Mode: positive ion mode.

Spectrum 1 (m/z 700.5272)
dominant, > 50 %: 337.273 [C21H37O3+] 700.527 [precursor]. intermediate, 10–50 %: 364.260 [C18H39NO4P+] 559.506. minor, ≤ 10 %: 266.284 279.269 [C19H35O+] 460.281 [C23H43NO6P+] 682.519.
Annotation: A weak lead: PE O-34:3, C39H74NO7P, [M+H]+. Confidence 0.58. It comes off at 6.8 min.

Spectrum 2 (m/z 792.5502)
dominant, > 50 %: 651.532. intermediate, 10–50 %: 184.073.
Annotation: Ion formula probably C45H79NO8P+. It comes off at 7.0 min.

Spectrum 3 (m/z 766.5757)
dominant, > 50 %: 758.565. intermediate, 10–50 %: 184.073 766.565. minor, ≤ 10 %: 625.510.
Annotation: Ion formula C44H81NO7P+; adduct and structure open. Much of the strong signal is not assigned to this ion. It comes off at 6.4 min.

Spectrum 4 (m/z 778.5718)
dominant, > 50 %: 778.572 [precursor]. intermediate, 10–50 %: 387.289 [C25H39O3+] 392.291 [C20H43NO4P+] 637.553. minor, ≤ 10 %: 307.300 361.274 [C23H37O3+] 418.307 [C22H45NO4P+] 510.295 720.583 760.560.
Annotation: A weak lead: PE O-40:6, C45H80NO7P, [M+H]+. Confidence 0.55. It comes off at 7.4 min.

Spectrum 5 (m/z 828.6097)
dominant, > 50 %: 828.610 [precursor]. intermediate, 10–50 %: 184.074 [C5H15NO4P+] 770.607 [C44H85NO7P+]. minor, ≤ 10 %: 810.587 811.596.
Annotation: A weak lead: PC 38:3;O, C46H86NO9P, [M+H]+. Confidence 0.66. It comes off at 7.0 min.

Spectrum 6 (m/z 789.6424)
dominant, > 50 %: 184.074 [C5H15NO4P+]. intermediate, 10–50 %: 185.077 186.078. minor, ≤ 10 %: 187.081 787.075.
Annotation: Ion formula probably C44H90N2O7P+. A better scan would help confirm this. Confidence 0.74. It comes off at 7.0 min.

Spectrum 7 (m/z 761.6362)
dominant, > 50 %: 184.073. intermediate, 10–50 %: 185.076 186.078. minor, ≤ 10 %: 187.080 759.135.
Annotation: Likely the lipid SM 38:1;O2 (C43H87N2O6P, [M+H]+). The selected precursor is its M+2 isotope peak. Confidence 0.77. It comes off at 6.4 min.

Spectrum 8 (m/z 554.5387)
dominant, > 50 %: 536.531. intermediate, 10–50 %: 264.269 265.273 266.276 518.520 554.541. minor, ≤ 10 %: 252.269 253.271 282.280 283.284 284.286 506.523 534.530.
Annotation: Ion formula probably C35H70NO3+. The selected precursor is its M+2 isotope peak. It comes off at 7.2 min.

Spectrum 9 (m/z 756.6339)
dominant, > 50 %: 738.621. intermediate, 10–50 %: 236.237 [C16H30N+] 264.267 [C18H34N+] 558.560 [C38H72NO+] 576.571 [C38H74NO2+] 615.557 [C37H75O6+]. minor, ≤ 10 %: 184.074 254.249 546.565 594.590 613.553 [C41H73O3+] 614.556.
Annotation: Ion formula C44H86NO8+; adduct and structure open. Likely class: Sphingolipids. Confidence 1.00. It comes off at 7.5 min.

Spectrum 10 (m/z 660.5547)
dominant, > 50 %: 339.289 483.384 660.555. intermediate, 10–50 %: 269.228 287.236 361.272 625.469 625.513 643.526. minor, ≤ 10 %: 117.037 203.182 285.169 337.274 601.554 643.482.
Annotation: Ion formula C41H74NO5+; adduct and structure open. It comes off at 7.7 min.

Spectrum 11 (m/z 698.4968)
dominant, > 50 %: 681.470 [C42H65O7+]. intermediate, 10–50 %: 119.087 [C9H11+] 698.496 [precursor]. minor, ≤ 10 %: 413.326 547.397 [C33H55O6+].
Annotation: Ion formula probably C42H68NO7+. Confidence 0.58. It comes off at 6.2 min.
Chance of each structure for C42H64O7 [M+NH4]+: CCCCCCCCCCCCCCCCCC(=O)OCC(O)C1OC(c2ccc(C)c(C)c2)OC2COC(c3ccc(C)c(C)c3)OC21 (0.14) | other (0.86)

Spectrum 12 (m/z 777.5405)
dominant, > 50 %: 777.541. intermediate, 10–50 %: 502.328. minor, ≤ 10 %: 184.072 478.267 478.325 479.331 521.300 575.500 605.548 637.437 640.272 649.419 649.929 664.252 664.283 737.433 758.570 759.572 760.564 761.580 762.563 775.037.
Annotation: Ion formula probably C40H78N2O10P+. A better scan would help confirm this. It comes off at 6.4 min.

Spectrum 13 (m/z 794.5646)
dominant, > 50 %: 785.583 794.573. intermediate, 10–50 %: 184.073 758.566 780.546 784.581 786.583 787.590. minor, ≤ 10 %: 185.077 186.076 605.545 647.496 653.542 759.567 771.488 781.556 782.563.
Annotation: Ion formula C45H81NO8P+; adduct and structure open. It comes off at 6.5 min.

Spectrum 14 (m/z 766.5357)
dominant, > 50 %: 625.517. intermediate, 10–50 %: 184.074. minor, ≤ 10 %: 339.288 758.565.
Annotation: Ion formula C43H77NO8P+; adduct and structure open. It comes off at 6.6 min.

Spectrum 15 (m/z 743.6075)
dominant, > 50 %: 602.521. intermediate, 10–50 %: 184.073 [C5H15NO4P+]. minor, ≤ 10 %: 601.517.
Annotation: Likely the lipid SM 37:2;O2 (C42H83N2O6P, [M+H]+). A better scan would help confirm this. Confidence 0.78. It comes off at 6.6 min.

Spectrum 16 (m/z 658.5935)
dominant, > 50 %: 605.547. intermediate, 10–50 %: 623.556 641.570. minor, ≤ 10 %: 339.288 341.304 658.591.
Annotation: Ion formula C39H80NO6+; adduct and structure open. It comes off at 7.1 min.

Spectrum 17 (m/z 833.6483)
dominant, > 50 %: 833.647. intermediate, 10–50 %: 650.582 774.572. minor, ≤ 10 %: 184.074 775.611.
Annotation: Ion formula C47H91N2NaO6P+; adduct and structure open. It comes off at 7.5 min.

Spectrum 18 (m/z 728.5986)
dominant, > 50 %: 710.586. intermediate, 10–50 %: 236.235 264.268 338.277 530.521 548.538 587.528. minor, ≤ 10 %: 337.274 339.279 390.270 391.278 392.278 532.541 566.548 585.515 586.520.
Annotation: Ion formula C42H82NO8+; adduct and structure open. It comes off at 6.9 min.

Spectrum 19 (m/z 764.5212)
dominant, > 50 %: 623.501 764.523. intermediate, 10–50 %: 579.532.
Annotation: Ion formula C43H75NO8P+; adduct and structure open. It comes off at 6.4 min.

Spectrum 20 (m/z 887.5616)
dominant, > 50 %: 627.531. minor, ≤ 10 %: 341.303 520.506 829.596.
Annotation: A weak lead: PI 38:4, C47H83O13P, [M+H]+. Confidence 0.63. It comes off at 5.9 min.

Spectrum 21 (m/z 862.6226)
dominant, > 50 %: 520.508 [C34H66NO2+] 844.612 [C46H86NO12+] 862.621 [precursor]. intermediate, 10–50 %: 264.268 [C18H34N+] 502.496 [C34H64NO+] 538.519 [C34H68NO3+] 804.549 [C42H78NO13+]. minor, ≤ 10 %: 282.279 682.559 [C40H76NO7+] 802.545.
Annotation: A weak lead: Hex2Cer 34:1;O2, C46H87NO13, [M+H]+. Confidence 0.67. It comes off at 5.9 min.

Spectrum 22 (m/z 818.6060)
dominant, > 50 %: 760.581 818.604 [precursor]. intermediate, 10–50 %: 184.073 [C5H15NO4P+].
Annotation: Likely formula C48H84NO7P ([M+H]+, ion C48H85NO7P+). Confidence 0.82. It comes off at 6.8 min.

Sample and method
Sample origin: Homo sapiens
Clinical group: bipolar disorder (type I)
Method: positive mode QTOF
Material: fasted plasma
Title: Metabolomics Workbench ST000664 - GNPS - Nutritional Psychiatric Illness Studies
